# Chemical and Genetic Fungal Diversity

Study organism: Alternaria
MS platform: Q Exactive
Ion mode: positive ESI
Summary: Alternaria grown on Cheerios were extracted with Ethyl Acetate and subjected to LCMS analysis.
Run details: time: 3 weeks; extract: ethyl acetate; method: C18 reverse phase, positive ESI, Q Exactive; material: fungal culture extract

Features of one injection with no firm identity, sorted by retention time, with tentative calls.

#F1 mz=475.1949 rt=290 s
67.0542 0.192 C5H7+;
95.0489 1.000 C6H7O+;
96.0522 0.053;
127.0750 0.057 C7H11O2+;
163.0748 0.028;
167.0698 0.031;
179.0698 0.088 C10H11O3+;
181.0491 0.107 C9H9O4+;
181.0852 0.063 C10H13O3+;
191.0698 0.087 C11H11O3+;
207.0647 0.064 C11H11O4+;
209.0802 0.118 C11H13O4+;
227.0903 0.061 C11H15O5+;
231.1009 0.031;
249.1114 0.413 C14H17O4+;
250.1149 0.040;
348.1584 0.052;
459.1634 0.051 C24H27O9+ (CH4 lost)
Call: Best ion formula, uncertain: C25H31O9+. (p = 0.67)

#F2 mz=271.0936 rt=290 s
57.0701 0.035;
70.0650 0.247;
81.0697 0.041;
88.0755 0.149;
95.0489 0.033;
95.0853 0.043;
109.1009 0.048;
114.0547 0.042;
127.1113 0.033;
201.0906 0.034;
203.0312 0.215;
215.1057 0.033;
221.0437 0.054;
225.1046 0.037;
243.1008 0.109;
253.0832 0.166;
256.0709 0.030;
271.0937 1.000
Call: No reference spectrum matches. No confident formula. Neutral losses: H2O to 253.0832, C5H8 to 203.0312. Low-mass fragments fit 127.1113 C8H15O+, 114.0547 C5H8NO2+, 109.1009 C8H13+, 95.0853 C7H11+, 95.0489 C6H7O+, 88.0755 C4H10NO+, 81.0697 C6H9+, 70.0650 C4H8N+, 57.0701 C4H9+.

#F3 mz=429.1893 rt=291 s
67.0542 0.232 C5H7+;
95.0489 1.000 C6H7O+;
144.0804 0.296;
149.0957 0.127 C10H13O+;
169.0491 0.164 C8H9O4+;
173.0956 0.048 C12H13O+;
189.0905 0.051 C12H13O2+;
212.1427 0.080;
227.1188 0.104;
233.1165 0.231 C14H17O3+;
241.1580 0.088 C17H21O+;
245.0801 0.065 C14H13O4+;
271.1320 0.107 C17H19O3+;
275.1269 0.054 C16H19O4+;
289.1422 0.119 C17H21O4+;
355.1892 0.072 C22H27O4+ (C2H2O3 lost);
360.1542 0.070;
429.1948 0.095 C24H29O7+ (precursor)
Call: Likely formula C24H28O7 ([M+H]+, ion C24H29O7+). (p = 0.81)

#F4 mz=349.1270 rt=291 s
67.0542 0.294 C5H7+;
95.0489 1.000 C6H7O+;
96.0522 0.048;
153.0542 0.051 C8H9O3+;
165.0542 0.096 C9H9O3+;
168.0776 0.090;
180.0649 0.044;
181.0727 0.060;
191.0698 0.036;
207.0884 0.035;
217.0853 0.265 C13H13O3+;
232.1087 0.178 C14H16O3+•;
238.1067 0.533;
239.1101 0.114;
259.1323 0.125 C16H19O3+ (C2H2O4 lost);
287.1270 0.322 C17H19O4+ (CH2O3 lost);
288.1300 0.039;
349.1268 0.037 C18H21O7+ (precursor)
Call: Likely formula C18H20O7 ([M+H]+, ion C18H21O7+). (p = 0.83)

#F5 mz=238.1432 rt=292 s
109.0645 0.027;
136.1117 0.026;
137.0957 0.034;
153.0541 0.059 C8H9O3+ (C5H11N lost);
153.0904 0.042 C9H13O2+ (C4H7NO lost);
166.0491 0.022;
167.1425 0.024;
168.0775 0.114 C9H12O3+•;
178.1221 1.000 C11H16NO+ (C2H4O2 lost);
179.1255 0.063;
180.0649 0.044 C9H10NO3+ (C4H10 lost);
181.0723 0.063;
181.0858 0.024;
197.0803 0.054;
198.1119 0.424 C10H16NO3+ (C3H4 lost);
207.0881 0.034;
221.0804 0.024;
238.1430 0.896 C13H20NO3+ (precursor)
Call: Best ion formula, uncertain: C13H20NO3+. (p = 0.62)

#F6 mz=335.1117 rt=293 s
67.0542 0.304 C5H7+;
95.0489 0.969 C6H7O+;
165.0543 0.069 C9H9O3+;
203.1061 0.206 C13H15O2+;
204.1094 0.233;
227.1060 0.086 C15H15O2+;
231.1006 0.074 C14H15O3+;
243.1009 0.090 C15H15O3+ (C2H4O4 lost);
245.1166 0.351 C15H17O3+ (C2H2O4 lost);
246.1199 0.179;
248.0992 0.079;
257.0800 0.086 C15H13O4+ (C2H6O3 lost);
271.0596 0.068 C15H11O5+ (C2H8O2 lost);
271.0958 0.146 C16H15O4+ (CH2O2 + H2O lost);
273.1115 0.727 C16H17O4+ (CH2O3 lost);
273.1801 0.080;
299.0905 1.000 C17H15O5+ (2 H2O lost);
300.0939 0.106
Call: Likely formula C17H18O7 ([M+H]+, ion C17H19O7+). (p = 0.85)

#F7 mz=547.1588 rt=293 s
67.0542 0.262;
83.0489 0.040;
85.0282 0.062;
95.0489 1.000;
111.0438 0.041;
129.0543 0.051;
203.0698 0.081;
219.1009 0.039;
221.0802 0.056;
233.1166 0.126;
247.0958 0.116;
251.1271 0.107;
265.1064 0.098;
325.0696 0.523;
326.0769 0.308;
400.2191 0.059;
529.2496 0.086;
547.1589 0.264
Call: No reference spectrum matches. Formula candidates: C30H27O10+ (score 0.71, explains 92%). If right, neutral C30H26O10, [M+H]+. Under C30H27O10+: fragments: 325.0696 C18H13O6+, 265.1064 C14H17O5+, 251.1271 C14H19O4+, 247.0958 C14H15O4+, 233.1166 C14H17O3+, 221.0802 C12H13O4+, 203.0698 C12H11O3+, 129.0543 C6H9O3+, 111.0438 C6H7O2+, 95.0489 C6H7O+, 85.0282 C4H5O2+, 83.0489 C5H7O+, 67.0542 C5H7+.

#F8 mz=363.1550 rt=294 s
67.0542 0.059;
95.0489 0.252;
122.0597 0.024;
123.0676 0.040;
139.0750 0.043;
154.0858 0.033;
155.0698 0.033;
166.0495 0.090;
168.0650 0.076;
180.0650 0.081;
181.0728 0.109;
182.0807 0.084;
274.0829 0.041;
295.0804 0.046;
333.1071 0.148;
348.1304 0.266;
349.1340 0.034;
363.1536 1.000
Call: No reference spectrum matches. Formula candidates: C18H23N2O6+ (score 0.09, explains 89%). Low-mass fragments fit 168.0650 C8H10NO3+, 155.0698 C8H11O3+, 154.0858 C8H12NO2+, 122.0597 C7H8NO+, 95.0489 C6H7O+, 67.0542 C5H7+.

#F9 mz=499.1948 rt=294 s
67.0542 0.224 C5H7+;
95.0489 1.000 C6H7O+;
96.0521 0.037;
175.0749 0.046 C11H11O2+;
191.0697 0.050 C11H11O3+;
205.1217 0.059 C13H17O2+;
231.1008 0.044 C14H15O3+;
233.1165 0.181 C14H17O3+;
249.1111 0.057 C14H17O4+;
251.1270 0.197 C14H19O4+;
287.0906 0.039;
303.0854 0.065 C16H15O6+;
353.1372 0.270 C21H21O5+;
354.1408 0.041;
371.1481 0.070 C21H23O6+;
431.1245 0.058;
463.1721 0.046 C27H27O7+ (2 H2O lost);
481.1755 0.037
Call: Likely formula C27H30O9 ([M+H]+, ion C27H31O9+). (p = 0.76)

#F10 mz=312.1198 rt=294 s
203.0309 0.224 C9H8NaO4+;
253.0828 0.108 C14H14NaO3+ (C2H5NO lost);
271.0933 1.000 C14H16NaO4+ (C2H3N lost);
272.0966 0.086;
312.1207 0.022 C16H19NNaO4+ (precursor)
Call: Best ion formula, uncertain: C16H19NNaO4+. This ion alone may not settle the call. (p = 0.62)

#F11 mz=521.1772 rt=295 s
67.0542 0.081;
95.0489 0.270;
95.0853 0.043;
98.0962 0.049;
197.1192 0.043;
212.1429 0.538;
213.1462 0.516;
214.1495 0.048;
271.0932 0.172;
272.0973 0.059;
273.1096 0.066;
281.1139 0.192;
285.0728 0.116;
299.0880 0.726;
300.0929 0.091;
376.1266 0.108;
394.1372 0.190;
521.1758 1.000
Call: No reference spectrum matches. No confident formula. Low-mass fragments fit 98.0962 C6H12N+, 95.0853 C7H11+, 95.0489 C6H7O+, 67.0542 C5H7+.

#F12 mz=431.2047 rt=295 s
67.0542 0.250 C5H7+;
81.0333 0.204 C5H5O+;
81.0697 0.065 C6H9+;
83.0489 0.059 C5H7O+;
85.0282 0.106 C4H5O2+;
95.0489 1.000 C6H7O+;
96.0522 0.063;
109.0645 0.061 C7H9O+;
111.0437 0.108 C6H7O2+;
149.0957 0.121 C10H13O+;
163.1112 0.155 C11H15O+;
173.0955 0.062 C12H13O+;
187.1113 0.074 C13H15O+;
214.1071 0.080;
257.1529 0.107 C17H21O2+;
285.0751 0.075 C16H13O5+;
285.1423 0.072;
345.0955 0.078 C18H17O7+ (C6H14 lost)
Call: Likely formula C24H30O7 ([M+H]+, ion C24H31O7+). (p = 0.84)

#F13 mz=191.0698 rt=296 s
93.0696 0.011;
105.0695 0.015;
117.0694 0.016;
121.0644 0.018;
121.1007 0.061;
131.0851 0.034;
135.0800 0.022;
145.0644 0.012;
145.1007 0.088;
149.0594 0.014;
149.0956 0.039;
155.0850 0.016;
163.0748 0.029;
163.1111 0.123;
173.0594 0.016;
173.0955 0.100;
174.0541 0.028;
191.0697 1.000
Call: Best ion formula, uncertain: C11H11O3+.

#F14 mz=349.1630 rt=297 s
67.0542 0.230 C5H7+;
81.0697 0.064 C6H9+;
95.0489 1.000 C6H7O+;
96.0522 0.060;
137.0594 0.070 C8H9O2+;
181.0491 0.071 C9H9O4+;
183.0886 0.176;
184.0966 0.071;
203.1060 0.082 C13H15O2+;
217.0854 0.129 C13H13O3+;
232.1088 0.069;
238.1068 0.188;
249.1114 0.277 C14H17O4+;
253.1219 0.060 C17H17O2+ (C2H8O4 lost);
267.1371 0.183 C18H19O2+ (CH6O4 lost);
287.1271 0.155 C17H19O4+ (C2H6O2 lost);
313.1425 0.147 C19H21O4+ (2 H2O lost);
331.1529 0.093 C19H23O5+ (H2O lost)
Call: Likely formula C19H24O6 ([M+H]+, ion C19H25O6+). (p = 0.86)

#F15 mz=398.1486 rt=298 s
67.0542 0.062 C5H7+;
91.0540 0.130 C7H7+ benzyl/tropylium;
95.0489 0.225 C6H7O+;
105.0332 0.433 C7H5O+ benzoyl;
132.0804 0.271 C9H10N+;
146.0596 0.756 C9H8NO+;
151.0384 0.057 C8H7O3+;
233.0698 0.070 C15H9N2O+;
251.0809 0.062 C15H11N2O2+;
261.0652 0.288 C16H9N2O2+;
292.1071 0.561 C17H14N3O2+;
293.1107 0.059;
323.1167 0.535 C22H15N2O+ (C2H5NO2 lost);
324.1201 0.073;
339.1116 0.324 C22H15N2O2+ (C2H5NO lost);
370.1542 0.054 C23H20N3O2+ (CO lost);
380.1380 0.197 C24H18N3O2+ (H2O lost);
398.1485 1.000 C24H20N3O3+ (precursor)
Call: Likely benzomalvin E, CN1C(=O)c2ccccc2-n2c(nc3ccccc3c2=O)C1C(O)c1ccccc1 (C24H19N3O3, [M+H]+). Likely class: Pyrimidodiazepines. (p = 0.71).
Structure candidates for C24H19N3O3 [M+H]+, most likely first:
- benzomalvin E, CN1C(=O)c2ccccc2-n2c(nc3ccccc3c2=O)C1C(O)c1ccccc1, p=0.71
- none of these, p=0.29

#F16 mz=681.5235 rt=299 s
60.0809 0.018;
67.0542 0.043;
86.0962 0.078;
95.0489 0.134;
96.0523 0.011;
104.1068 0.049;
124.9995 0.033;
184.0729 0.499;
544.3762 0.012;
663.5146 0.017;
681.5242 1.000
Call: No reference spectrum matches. No confident formula. Low-mass fragments fit 104.1068 C5H14NO+, 95.0489 C6H7O+, 86.0962 C5H12N+, 67.0542 C5H7+.

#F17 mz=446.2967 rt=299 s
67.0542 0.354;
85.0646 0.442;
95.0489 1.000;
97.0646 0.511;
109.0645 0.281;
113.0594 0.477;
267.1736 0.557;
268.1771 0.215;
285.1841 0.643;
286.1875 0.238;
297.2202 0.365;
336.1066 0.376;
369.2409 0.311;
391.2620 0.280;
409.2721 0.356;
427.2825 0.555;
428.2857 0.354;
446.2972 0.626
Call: Likely formula C27H40O5 ([M+H]+, ion C27H41O5+). The selected precursor is its M+1 isotope peak. (p = 0.78)

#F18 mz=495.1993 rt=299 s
67.0542 0.286 C5H7+;
95.0489 1.000 C6H7O+;
95.0853 0.082 C7H11+;
131.0489 0.083 C9H7O+;
153.0542 0.457 C8H9O3+;
165.0542 0.076 C9H9O3+;
247.0939 0.082;
261.1014 0.096 C17H13N2O+;
269.1529 0.168 C18H21O2+;
271.0941 0.128 C14H13N3O3+•;
275.1172 0.256 C18H15N2O+;
309.1482 0.094 C20H21O3+;
403.1895 0.107;
421.2004 0.227 C27H25N4O+ (C2H2O3 lost);
431.1840 0.091 C28H23N4O+ (CH2O2 + H2O lost);
449.1950 0.108 C28H25N4O2+ (CH2O2 lost);
477.1903 0.138 C29H25N4O3+ (H2O lost);
495.2006 0.683 C29H27N4O4+ (precursor)
Call: Best ion formula, uncertain: C29H27N4O4+. A better scan would help confirm this. (p = 0.68)

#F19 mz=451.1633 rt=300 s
83.0489 0.267 C5H7O+;
95.0489 0.302 C6H7O+;
117.0096 0.234;
147.0201 0.090 C5H8O3P+;
165.0307 0.333 C5H10O4P+;
175.0149 0.388 C6H8O4P+;
181.0853 0.094 C10H13O3+;
231.0776 0.120 C10H16O4P+;
275.0671 0.157;
321.0276 0.106 C11H15O7P2+;
331.1293 1.000;
332.1327 0.100;
339.0381 0.088 C11H17O8P2+;
377.0899 0.309 C15H23O7P2+ (C4H10O lost);
387.1916 0.332;
395.1003 0.518 C15H25O8P2+ (C4H8 lost);
433.1519 0.298 C19H31O7P2+ (H2O lost);
451.1631 0.618 C19H33O8P2+ (precursor)
Call: Best ion formula, uncertain: C19H33O8P2+. (p = 0.61)

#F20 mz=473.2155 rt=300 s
67.0542 0.262 C5H7+;
95.0489 1.000 C6H7O+;
96.0522 0.067;
109.0645 0.086 C7H9O+;
109.1009 0.054 C8H13+;
127.0750 0.119 C7H11O2+;
137.0958 0.117 C9H13O+;
165.0906 0.086 C10H13O2+;
166.0492 0.059;
181.0489 0.054 C9H9O4+;
182.0806 0.066;
207.1008 0.064 C12H15O3+;
209.0672 0.103;
231.1010 0.064 C14H15O3+;
249.1114 0.123 C14H17O4+;
273.1112 0.100 C16H17O4+;
274.0705 0.049;
409.1728 0.242
Call: Best ion formula, uncertain: C26H33O8+. (p = 0.78)

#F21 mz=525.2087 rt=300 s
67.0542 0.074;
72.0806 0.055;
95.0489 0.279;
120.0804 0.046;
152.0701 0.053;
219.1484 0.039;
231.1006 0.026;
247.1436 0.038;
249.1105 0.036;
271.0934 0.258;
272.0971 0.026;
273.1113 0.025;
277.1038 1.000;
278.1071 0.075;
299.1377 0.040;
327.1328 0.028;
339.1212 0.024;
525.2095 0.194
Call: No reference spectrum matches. No confident formula. Low-mass fragments fit 152.0701 C8H10NO2+, 95.0489 C6H7O+, 72.0806 C4H10N+, 67.0542 C5H7+.

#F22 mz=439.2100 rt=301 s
67.0542 0.312 C5H7+;
93.0697 0.090 C7H9+;
95.0489 1.000 C6H7O+;
95.0852 0.218 C7H11+;
111.0801 0.058 C7H11O+;
121.1008 0.163 C9H13+;
137.0957 0.181 C9H13O+;
149.0957 0.064 C10H13O+;
177.0541 0.049 C10H9O3+;
205.0490 0.089 C11H9O4+;
217.0489 0.101 C12H9O4+;
219.0645 0.061 C12H11O4+;
235.0594 0.230 C12H11O5+;
273.1114 0.158 C16H17O4+;
285.1112 0.686 C17H17O4+;
286.1148 0.078;
294.1111 0.054;
379.1894 0.069 C24H27O4+ (C2H4O2 lost)
Call: Best ion formula, uncertain: C26H31O6+. (p = 0.84).
Structure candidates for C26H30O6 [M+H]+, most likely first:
- COc1ccc(-c2cccc3c2CCC3=O)c(OC(C(C)C)C2(C(=O)O)CCC2)c1OC, p=0.19
- CCCC(Oc1c(-c2ccc3c(c2)CCC3=O)ccc(OC)c1OC)C1(C(=O)O)CCC1, p=0.07
- CCCCC1CC1(COc1c(-c2cccc3c2CCC3=O)ccc(OC)c1OC)C(=O)O, p=0.06
- COc1ccc(-c2ccc3c(c2)CCC3=O)c(OC(CC(C)C)C2(C(=O)O)CC2)c1OC, p=0.06
- COc1ccc(-c2cccc3c2CCC3=O)c(OCC2(C(=O)O)CCC2C(C)C)c1OC, p=0.04
- none of these, p=0.58

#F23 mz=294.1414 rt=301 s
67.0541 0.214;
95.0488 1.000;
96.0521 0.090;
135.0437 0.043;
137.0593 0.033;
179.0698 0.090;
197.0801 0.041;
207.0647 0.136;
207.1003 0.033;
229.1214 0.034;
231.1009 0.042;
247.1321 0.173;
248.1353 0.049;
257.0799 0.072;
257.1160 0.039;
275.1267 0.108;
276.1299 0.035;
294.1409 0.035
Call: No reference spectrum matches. Formula candidates: C12H21N3NaO4+ (score 0.11, explains 61%). Low-mass fragments fit 95.0488 C6H7O+, 67.0541 C5H7+.

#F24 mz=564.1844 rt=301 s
67.0542 0.113 C5H7+;
95.0489 0.602 C6H7O+;
135.0438 0.026;
136.0390 0.177 C7H6NO2+;
154.0495 0.039;
163.0385 1.000 C9H7O3+;
164.0418 0.035;
181.0490 0.069 C9H9O4+;
181.0853 0.030;
189.0905 0.024;
207.0647 0.036;
231.1009 0.032;
233.1165 0.027;
245.1168 0.024;
249.1114 0.199 C14H17O4+;
273.1113 0.100 C16H17O4+;
316.0807 0.038;
411.1423 0.070 C23H23O7+
Call: Likely formula C30H29NO10 ([M+H]+, ion C30H30NO10+). (p = 0.79)

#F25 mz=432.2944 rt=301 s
60.0445 0.125 C2H6NO+;
67.0542 0.266 C5H7+;
69.0698 0.068 C5H9+;
74.0235 0.539 C2H4NO2+;
81.0697 0.093 C6H9+;
95.0489 1.000 C6H7O+;
95.0852 0.101 C7H11+;
104.0339 0.277 C3H6NO3+;
151.0385 0.071 C8H7O3+;
165.0541 0.098 C9H9O3+;
169.0490 0.076 C8H9O4+;
181.0490 0.124 C9H9O4+;
185.0439 0.211 C8H9O5+;
207.0646 0.078 C11H11O4+;
249.1114 0.240;
354.2625 0.433 C20H36NO4+ (C2H6O3 lost);
355.2660 0.065;
372.2732 0.204 C20H38NO5+ (C2H4O2 lost)
Call: Likely formula C22H41NO7 ([M+H]+, ion C22H42NO7+). A better scan would help confirm this. (p = 0.90)
